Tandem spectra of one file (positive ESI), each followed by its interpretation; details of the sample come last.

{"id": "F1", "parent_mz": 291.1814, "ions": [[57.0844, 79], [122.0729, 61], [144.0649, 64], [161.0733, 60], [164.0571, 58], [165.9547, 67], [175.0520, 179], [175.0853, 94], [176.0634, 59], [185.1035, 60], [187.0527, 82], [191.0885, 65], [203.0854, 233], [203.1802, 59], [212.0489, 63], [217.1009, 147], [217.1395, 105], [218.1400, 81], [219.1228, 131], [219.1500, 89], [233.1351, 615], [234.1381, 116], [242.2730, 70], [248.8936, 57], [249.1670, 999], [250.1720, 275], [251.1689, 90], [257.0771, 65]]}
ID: No confident formula. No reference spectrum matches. It comes off at 330 s.

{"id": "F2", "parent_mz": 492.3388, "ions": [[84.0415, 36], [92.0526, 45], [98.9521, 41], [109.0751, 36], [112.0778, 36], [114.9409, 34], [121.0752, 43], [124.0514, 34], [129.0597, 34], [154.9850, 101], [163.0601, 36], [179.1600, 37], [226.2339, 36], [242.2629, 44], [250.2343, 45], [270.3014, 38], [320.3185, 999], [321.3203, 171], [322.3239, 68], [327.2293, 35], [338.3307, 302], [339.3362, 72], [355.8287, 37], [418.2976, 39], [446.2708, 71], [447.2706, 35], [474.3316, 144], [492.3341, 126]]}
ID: No confident formula. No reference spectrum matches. It comes off at 372 s.

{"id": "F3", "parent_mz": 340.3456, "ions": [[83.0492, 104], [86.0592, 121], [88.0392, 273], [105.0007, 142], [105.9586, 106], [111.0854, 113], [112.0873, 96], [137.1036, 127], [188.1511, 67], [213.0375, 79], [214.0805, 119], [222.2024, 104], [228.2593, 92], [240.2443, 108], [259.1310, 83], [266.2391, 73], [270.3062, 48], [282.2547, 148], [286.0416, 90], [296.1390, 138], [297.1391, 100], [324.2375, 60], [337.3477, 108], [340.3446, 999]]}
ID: Fragments with one fitting formula: 88.0392 C3H6NO2+, 86.0592 C4H8NO+. No confident formula. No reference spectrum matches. It comes off at 390 s.

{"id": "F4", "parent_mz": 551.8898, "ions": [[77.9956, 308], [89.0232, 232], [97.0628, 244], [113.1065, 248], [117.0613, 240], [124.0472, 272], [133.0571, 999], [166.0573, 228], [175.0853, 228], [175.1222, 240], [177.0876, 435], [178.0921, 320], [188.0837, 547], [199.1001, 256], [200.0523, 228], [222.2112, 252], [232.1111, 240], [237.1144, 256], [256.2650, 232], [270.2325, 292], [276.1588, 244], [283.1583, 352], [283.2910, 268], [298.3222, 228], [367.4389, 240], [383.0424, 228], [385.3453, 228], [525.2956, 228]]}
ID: Fragments with one fitting formula: 113.1065 C6H13N2+, 89.0232 C3H5O3+. No confident formula. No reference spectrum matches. It comes off at 449 s.

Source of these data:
Organism: Homo sapiens
MS platform: maXis
Material: sputum
Method: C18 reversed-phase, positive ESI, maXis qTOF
Title: Cross Sectional CF Sputum Samples
MassIVE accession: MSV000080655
